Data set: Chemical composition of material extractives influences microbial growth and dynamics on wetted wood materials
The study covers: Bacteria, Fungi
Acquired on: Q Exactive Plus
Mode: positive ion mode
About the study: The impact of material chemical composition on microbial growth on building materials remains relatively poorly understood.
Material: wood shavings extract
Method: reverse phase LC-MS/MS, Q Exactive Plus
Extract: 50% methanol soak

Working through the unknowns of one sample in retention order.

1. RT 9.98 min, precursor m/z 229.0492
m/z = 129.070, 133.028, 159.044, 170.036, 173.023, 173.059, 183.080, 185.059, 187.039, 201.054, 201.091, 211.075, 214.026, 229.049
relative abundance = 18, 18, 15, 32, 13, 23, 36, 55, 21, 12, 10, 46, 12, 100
label = C10H9+ (C3O4 lost), C8H5O2+ (C5H4O2 lost), C10H7O2+ (C3H2O2 lost), -, -, C11H9O2+ (C2O2 lost), -, C12H9O2+ (CO2 lost), C11H7O3+ (C2H2O lost), C12H9O3+ (CO lost), -, -, -, precursor
Assignment: Ion formula probably C13H9O4+. May be an in-source fragment. Confidence 0.85.

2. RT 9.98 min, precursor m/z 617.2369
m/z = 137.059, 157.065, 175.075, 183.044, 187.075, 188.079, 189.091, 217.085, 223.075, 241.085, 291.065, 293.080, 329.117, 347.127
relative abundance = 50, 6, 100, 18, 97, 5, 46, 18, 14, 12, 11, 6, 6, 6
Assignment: Tentative formulas, best first: C35H37O10+ (score 0.18, explains 97%). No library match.

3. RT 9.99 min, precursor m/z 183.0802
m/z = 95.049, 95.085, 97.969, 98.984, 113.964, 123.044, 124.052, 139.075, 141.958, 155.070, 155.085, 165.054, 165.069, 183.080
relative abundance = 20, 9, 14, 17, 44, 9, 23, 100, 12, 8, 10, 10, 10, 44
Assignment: Ion formula probably C13H11O+. The call may need more than this one scan. Some main peaks are unassigned, so the spectrum may be mixed.

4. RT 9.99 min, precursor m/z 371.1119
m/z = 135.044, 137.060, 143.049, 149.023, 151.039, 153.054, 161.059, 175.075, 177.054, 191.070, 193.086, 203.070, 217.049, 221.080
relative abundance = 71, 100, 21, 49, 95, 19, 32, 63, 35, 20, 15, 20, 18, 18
label = C8H7O2+, C8H9O2+, C10H7O+, C8H5O3+, C8H7O3+, C8H9O3+, C10H9O2+, C11H11O2+ (C9H8O5 lost), C10H9O3+ (C10H10O4 lost), C11H11O3+ (C9H8O4 lost), C11H13O3+ (C9H6O4 lost), C12H11O3+ (C8H8O4 lost), C12H9O4+ (C8H10O3 lost), C12H13O4+ (C8H6O3 lost)
Assignment: Ion C20H19O7+, likely [M+H]+ of C20H18O7; structure open. Confidence 0.87.

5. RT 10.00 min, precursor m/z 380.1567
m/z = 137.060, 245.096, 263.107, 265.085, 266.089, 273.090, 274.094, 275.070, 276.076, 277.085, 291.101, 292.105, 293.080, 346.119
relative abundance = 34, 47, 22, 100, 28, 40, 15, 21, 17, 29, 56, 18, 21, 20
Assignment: Ion formula probably C23H23O5+. What was isolated is the M+1 isotope of that ion. Confidence 0.78.

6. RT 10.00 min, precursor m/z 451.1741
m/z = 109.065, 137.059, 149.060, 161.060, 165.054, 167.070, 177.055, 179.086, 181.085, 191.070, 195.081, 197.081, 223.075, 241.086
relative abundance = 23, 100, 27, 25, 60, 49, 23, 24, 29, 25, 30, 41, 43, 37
label = C7H9O+, C8H9O2+, C9H9O2+, C10H9O2+, C9H9O3+, C9H11O3+, C10H9O3+, C14H11+, C10H13O3+, C11H11O3+, C14H11O+, C10H13O4+, C15H11O2+, C15H13O3+
Assignment: Ion C24H28NaO7+, likely [M+Na]+ of C24H28O7; structure open. Another ion of the same compound would help confirm this. Confidence 0.78.

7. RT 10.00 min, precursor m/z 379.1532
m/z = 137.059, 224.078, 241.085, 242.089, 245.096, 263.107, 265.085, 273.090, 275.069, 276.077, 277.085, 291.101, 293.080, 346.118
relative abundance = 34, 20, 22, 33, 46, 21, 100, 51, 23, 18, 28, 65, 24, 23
label = C8H9O2+, -, C15H13O3+ (C8H10O2 lost), -, C18H13O+ (C5H10O4 lost), C18H15O2+ (C5H8O3 lost), C17H13O3+ (C6H10O2 lost), C19H13O2+ (C4H10O3 lost), C18H11O3+ (C5H12O2 lost), -, C18H13O3+ (C5H10O2 lost), C19H15O3+ (C4H8O2 lost), C18H13O4+ (C5H10O lost), -
Assignment: Ion formula probably C23H23O5+. Confidence 0.81.

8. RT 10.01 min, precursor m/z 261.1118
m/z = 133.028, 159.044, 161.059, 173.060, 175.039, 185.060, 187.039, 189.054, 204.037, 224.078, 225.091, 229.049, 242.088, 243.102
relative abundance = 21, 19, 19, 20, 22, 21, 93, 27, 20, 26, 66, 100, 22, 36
label = C8H5O2+ (C7H12O2 lost), C10H7O2+ (C5H10O2 lost), C10H9O2+ (C5H8O2 lost), C11H9O2+ (C4H8O2 lost), C10H7O3+ (C5H10O lost), C12H9O2+ (C3H8O2 lost), C11H7O3+ (C4H10O lost), C11H9O3+ (C4H8O lost), -, -, C15H13O2+ (2 H2O lost), -, -, C15H15O3+ (H2O lost)
Assignment: Ion C15H17O4+, likely [M+H]+ of C15H16O4; structure open. Confidence 0.99.
Chance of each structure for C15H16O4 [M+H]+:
4-hydroxy-3-(3-hydroxy-3-methylbutyl)naphthalene-1,2-dione, CC(C)(O)CCC1=C(O)c2ccccc2C(=O)C1=O (30%)
other (70%)

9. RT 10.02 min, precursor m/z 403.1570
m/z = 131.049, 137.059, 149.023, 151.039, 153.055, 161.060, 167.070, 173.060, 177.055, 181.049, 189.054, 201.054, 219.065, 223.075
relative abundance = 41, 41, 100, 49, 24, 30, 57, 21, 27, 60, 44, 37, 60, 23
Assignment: No confident formula. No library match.

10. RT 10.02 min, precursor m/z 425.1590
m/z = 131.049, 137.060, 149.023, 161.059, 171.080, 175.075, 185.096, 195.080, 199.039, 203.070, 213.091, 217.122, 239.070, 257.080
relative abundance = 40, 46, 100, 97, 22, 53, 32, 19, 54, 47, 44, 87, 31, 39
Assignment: Tentative formulas, best first: C24H25O7+ (score 0.35, explains 100%). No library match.

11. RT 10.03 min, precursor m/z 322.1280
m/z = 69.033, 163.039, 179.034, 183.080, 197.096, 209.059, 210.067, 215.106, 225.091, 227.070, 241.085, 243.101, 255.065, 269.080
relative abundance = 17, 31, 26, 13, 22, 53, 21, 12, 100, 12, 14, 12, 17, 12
label = C4H5O+, C9H7O3+ (C7H13NO3 lost), C9H7O4+ (C7H13NO2 lost), C13H11O+ (C3H9NO5 lost), C14H13O+ (C2H7NO5 lost), C14H9O2+ (C2H11NO4 lost), -, C14H15O2+ (C2H5NO4 lost), C15H13O2+ (CH7NO4 lost), C14H11O3+ (C2H9NO3 lost), C15H13O3+ (CH7NO3 lost), C15H15O3+ (CH5NO3 lost), C15H11O4+ (CH9NO2 lost), C16H13O4+ (2 H2O + NH3 lost)
Assignment: Ion formula probably C16H20NO6+. Confidence 0.81.

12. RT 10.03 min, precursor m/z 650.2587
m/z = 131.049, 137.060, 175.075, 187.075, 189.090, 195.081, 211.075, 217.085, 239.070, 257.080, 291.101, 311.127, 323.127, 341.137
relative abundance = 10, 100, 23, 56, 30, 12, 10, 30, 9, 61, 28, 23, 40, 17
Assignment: Tentative formulas, best first: C35H40NO11+ (score 0.10, explains 100%). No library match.

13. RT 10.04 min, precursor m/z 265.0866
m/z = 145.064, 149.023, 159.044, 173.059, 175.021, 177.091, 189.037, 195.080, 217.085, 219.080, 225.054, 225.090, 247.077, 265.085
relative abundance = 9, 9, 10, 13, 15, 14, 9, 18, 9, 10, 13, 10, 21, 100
label = C10H9O+ (C7H4O2 lost), C8H5O3+ (C9H8 lost), C10H7O2+ (C7H6O lost), C11H9O2+ (C6H4O lost), -, -, -, C14H11O+ (C3H2O2 lost), -, C16H11O+ (CH2O2 lost), C14H9O3+ (C3H4 lost), -, C17H11O2+ (H2O lost), precursor
Assignment: Ion formula probably C17H13O3+. Confidence 0.74.

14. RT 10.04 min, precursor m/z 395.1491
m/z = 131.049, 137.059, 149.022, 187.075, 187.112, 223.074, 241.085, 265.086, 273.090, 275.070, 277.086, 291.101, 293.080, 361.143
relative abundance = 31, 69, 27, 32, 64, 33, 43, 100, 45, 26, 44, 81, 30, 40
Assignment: Tentative formulas, best first: C23H23O6+ (score 0.49, explains 100%). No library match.

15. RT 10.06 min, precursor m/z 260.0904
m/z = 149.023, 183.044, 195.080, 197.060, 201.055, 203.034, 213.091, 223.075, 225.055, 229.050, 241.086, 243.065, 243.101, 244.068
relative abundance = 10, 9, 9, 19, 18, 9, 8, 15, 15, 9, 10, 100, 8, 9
label = C8H5O3+ (C6H9NO lost), C12H7O2+ (C2H7NO2 lost), -, C13H9O2+ (CH5NO2 lost), C12H9O3+ (C2H5NO lost), C11H7O4+ (C3H7N lost), -, -, C14H9O3+ (H2O + NH3 lost), C13H9O4+ (CH5N lost), -, C14H11O4+ (NH3 lost), -, -
Assignment: Ion formula probably C14H14NO4+. Confidence 0.60.

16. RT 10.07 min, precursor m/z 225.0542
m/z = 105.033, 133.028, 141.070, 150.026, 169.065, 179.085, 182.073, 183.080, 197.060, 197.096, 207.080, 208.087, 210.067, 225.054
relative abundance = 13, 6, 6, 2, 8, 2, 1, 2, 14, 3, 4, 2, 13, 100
label = C7H5O+ (C7H4O2 lost), C8H5O2+ (C6H4O lost), C11H9+ (C3O3 lost), -, C12H9O+ (C2O2 lost), -, -, -, C13H9O2+ (CO lost), -, -, -, -, precursor
Assignment: Ion C14H9O3+, likely [M+H]+ of C14H8O3; structure open. Confidence 0.89.
Chance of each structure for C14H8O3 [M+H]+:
1-Hydroxyanthraquinone, O=C1c2ccccc2C(=O)c2c(O)cccc21 (24%)
3H-phenanthrene-4,9,10-trione, O=C1CC=CC2=C1c1ccccc1C(=O)C2=O (4%)
other (72%)

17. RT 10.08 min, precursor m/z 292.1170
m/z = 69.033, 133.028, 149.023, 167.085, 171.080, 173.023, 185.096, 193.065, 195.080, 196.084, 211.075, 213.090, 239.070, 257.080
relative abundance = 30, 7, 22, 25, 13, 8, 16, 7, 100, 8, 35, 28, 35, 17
label = C4H5O+, C8H5O2+ (C7H13NO3 lost), C8H5O3+ (C7H13NO2 lost), C13H11+ (C2H7NO5 lost), C12H11O+ (C3H7NO4 lost), -, C13H13O+ (C2H5NO4 lost), C14H9O+ (CH9NO4 lost), C14H11O+ (CH7NO4 lost), -, C14H11O2+ (CH7NO3 lost), C14H13O2+ (CH5NO3 lost), C15H11O3+ (2 H2O + NH3 lost), C15H13O4+ (H2O + NH3 lost)
Assignment: Ion formula probably C15H18NO5+. Confidence 0.90.

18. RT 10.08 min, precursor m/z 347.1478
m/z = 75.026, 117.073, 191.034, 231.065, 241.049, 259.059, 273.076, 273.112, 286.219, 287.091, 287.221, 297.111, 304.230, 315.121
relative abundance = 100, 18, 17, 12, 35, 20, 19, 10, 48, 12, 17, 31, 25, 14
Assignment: Ion formula probably C19H23O6+. Some main peaks are unassigned, so the spectrum may be mixed.

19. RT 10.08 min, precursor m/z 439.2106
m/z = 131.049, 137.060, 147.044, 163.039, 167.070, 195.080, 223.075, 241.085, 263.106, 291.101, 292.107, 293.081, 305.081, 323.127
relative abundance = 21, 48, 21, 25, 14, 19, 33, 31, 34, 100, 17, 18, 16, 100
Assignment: Tentative formulas, best first: C26H31O6+ (score 0.58, explains 96%). Under C26H31O6+: peaks explained: 323.127 C20H19O4+, 293.081 C18H13O4+, 291.101 C19H15O3+, 263.106 C18H15O2+, 241.085 C15H13O3+, 223.075 C15H11O2+, 195.080 C14H11O+, 167.070 C9H11O3+, 163.039 C9H7O3+, 147.044 C9H7O2+, 137.060 C8H9O2+, 131.049 C9H7O+. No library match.

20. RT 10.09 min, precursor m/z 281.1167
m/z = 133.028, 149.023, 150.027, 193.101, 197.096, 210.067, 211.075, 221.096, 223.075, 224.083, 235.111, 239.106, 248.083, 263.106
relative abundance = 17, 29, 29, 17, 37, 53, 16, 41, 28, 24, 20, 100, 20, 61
label = C8H5O2+ (C10H12O lost), C8H5O3+ (C10H12 lost), -, C15H13+ (C3H4O3 lost), C14H13O+ (C4H4O2 lost), -, C14H11O2+ (C4H6O lost), C16H13O+ (C2H4O2 lost), C15H11O2+ (C3H6O lost), -, C17H15O+ (CH2O2 lost), C16H15O2+ (C2H2O lost), -, C18H15O2+ (H2O lost)
Assignment: Ion C18H17O3+, likely [M+H]+ of C18H16O3; structure open. Confidence 0.83.

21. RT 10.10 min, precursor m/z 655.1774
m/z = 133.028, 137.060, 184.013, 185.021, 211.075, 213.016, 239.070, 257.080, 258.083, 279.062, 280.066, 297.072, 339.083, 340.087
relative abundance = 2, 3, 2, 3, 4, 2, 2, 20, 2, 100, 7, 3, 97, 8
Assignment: Ion C34H32NaO12+, likely [2M+Na]+ of C17H16O6; structure open. Another ion of the same compound would help confirm this. Confidence 0.75.

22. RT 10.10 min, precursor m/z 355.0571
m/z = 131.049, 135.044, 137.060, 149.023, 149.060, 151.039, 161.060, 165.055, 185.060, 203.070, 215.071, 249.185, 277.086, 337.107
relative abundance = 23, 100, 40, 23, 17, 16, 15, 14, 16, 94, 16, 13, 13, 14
label = C9H7O+, C8H7O2+, C8H9O2+, C8H5O3+, C9H9O2+, C8H7O3+, C10H9O2+ (C7H7KO4 lost), C9H9O3+ (C8H7KO3 lost), C12H9O2+ (C5H7KO4 lost), C12H11O3+ (C5H5KO3 lost), C13H11O3+ (C4H5KO3 lost), -, -, -
Assignment: Ion formula probably C17H16KO6+. Confidence 0.77.

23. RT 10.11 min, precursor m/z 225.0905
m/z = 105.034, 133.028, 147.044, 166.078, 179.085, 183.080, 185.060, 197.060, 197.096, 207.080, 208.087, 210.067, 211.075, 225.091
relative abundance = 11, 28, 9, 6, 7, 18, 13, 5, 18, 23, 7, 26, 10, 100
label = C7H5O+ (C8H8O lost), C8H5O2+ (C7H8 lost), C9H7O2+ (C6H6 lost), -, C14H11+ (CH2O2 lost), C13H11O+ (C2H2O lost), C12H9O2+ (C3H4 lost), C13H9O2+ (C2H4 lost), C14H13O+ (CO lost), C15H11O+ (H2O lost), -, -, C14H11O2+ (CH2 lost), precursor
Assignment: Ion C15H13O2+, likely [M+H]+ of C15H12O2; structure open. Confidence 0.83.
Chance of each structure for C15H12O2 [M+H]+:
2-methyl-1,4-dihydroanthracene-9,10-dione, CC1=CCC2=C(C1)C(=O)c1ccccc1C2=O (23%)
2-[(1Z)-buta-1,3-dienyl]-3-methylnaphthalene-1,4-dione, C=CC=CC1=C(C)C(=O)c2ccccc2C1=O (7%)
2-(3-methylbuta-1,3-dienyl)naphthalene-1,4-dione, C=C(C)C=CC1=CC(=O)c2ccccc2C1=O (6%)
other (64%)

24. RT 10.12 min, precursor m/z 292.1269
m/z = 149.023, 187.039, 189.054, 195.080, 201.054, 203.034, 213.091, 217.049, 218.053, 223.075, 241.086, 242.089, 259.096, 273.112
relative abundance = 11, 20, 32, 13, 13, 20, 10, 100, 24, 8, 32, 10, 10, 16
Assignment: Tentative formulas, best first: C14H18N3O4+ (score 0.46, explains 83%). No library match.

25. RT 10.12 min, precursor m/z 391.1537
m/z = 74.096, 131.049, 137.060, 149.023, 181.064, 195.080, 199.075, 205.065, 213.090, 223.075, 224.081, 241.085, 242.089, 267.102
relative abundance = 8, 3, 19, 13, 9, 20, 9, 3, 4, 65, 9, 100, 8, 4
label = -, -, C8H9O2+, C8H5O3+, C13H9O+, C14H11O+ (C10H12O4 lost), C13H11O2+ (C11H12O3 lost), -, -, C15H11O2+ (C9H12O3 lost), -, C15H13O3+ (C9H10O2 lost), -, C17H15O3+ (C7H8O2 lost)
Assignment: Ion C24H23O5+, likely [M+H]+ of C24H22O5; structure open. Confidence 0.81.

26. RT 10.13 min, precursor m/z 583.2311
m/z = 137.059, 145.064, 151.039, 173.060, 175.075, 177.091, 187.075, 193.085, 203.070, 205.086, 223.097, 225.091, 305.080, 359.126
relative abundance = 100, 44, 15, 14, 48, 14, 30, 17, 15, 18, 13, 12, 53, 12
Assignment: Tentative formulas, best first: C35H35O8+ (score 0.13, explains 100%). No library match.

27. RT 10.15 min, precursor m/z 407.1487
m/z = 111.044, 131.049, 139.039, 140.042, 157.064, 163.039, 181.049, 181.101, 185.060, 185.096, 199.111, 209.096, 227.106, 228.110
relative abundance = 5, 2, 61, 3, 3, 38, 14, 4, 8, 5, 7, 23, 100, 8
label = C6H7O2+, -, C7H7O3+, -, -, C9H7O3+, C9H9O4+, -, C12H9O2+, C13H13O+, C14H15O+, C15H13O+ (C9H10O5 lost), C15H15O2+ (C9H8O4 lost), -
Assignment: Ion formula probably C24H23O6+. Confidence 0.65.

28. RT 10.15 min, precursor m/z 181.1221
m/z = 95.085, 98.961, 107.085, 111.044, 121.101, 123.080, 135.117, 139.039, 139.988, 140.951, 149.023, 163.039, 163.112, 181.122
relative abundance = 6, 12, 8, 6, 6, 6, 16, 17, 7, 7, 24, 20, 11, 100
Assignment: Ion formula C11H17O2+; adduct and structure open.

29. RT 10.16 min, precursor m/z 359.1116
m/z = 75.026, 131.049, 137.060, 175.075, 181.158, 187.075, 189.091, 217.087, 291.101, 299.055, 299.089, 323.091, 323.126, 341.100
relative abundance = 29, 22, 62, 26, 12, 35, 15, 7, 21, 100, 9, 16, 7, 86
label = -, C9H7O+, C8H9O2+, C11H11O2+ (C8H8O5 lost), -, C12H11O2+ (C7H8O5 lost), C12H13O2+ (C7H6O5 lost), C13H13O3+ (C6H6O4 lost), -, C16H11O6+ (C3H8O lost), C17H15O5+ (C2H4O2 lost), C19H15O5+ (2 H2O lost), -, C19H17O6+ (H2O lost)
Assignment: Ion C19H19O7+, likely [M+H]+ of C19H18O7; structure open. Confidence 0.76.
